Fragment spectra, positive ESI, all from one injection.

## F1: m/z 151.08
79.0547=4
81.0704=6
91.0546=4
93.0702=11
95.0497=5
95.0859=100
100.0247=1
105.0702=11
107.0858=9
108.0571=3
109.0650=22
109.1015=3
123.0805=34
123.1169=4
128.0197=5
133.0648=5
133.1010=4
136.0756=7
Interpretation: Formula: undetermined. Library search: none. Retention time: 5.2 min.

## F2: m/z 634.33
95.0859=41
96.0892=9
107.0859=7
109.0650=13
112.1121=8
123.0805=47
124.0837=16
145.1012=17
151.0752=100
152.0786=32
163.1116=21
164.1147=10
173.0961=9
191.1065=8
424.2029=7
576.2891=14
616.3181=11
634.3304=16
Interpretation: Fragments with one fitting formula: 145.1012 C11H13+, 123.0805 C8H11O+, 112.1121 C7H14N+, 109.0650 C7H9O+, 107.0859 C8H11+, 95.0859 C7H11+. Formula: undetermined. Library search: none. Retention time: 5.3 min.

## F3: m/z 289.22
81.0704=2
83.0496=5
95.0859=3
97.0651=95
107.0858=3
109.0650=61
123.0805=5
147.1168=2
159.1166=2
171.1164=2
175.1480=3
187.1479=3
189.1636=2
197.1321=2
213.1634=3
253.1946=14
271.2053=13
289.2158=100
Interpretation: Formula: undetermined. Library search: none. Retention time: 5.3 min.

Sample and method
Acquired on: Q Exactive
Material: mixture of 137 standard compounds
Dose: 10 uM
Run type: standard
Method: Q Exactive
Title: 137 Standarts QE No Background
Accession: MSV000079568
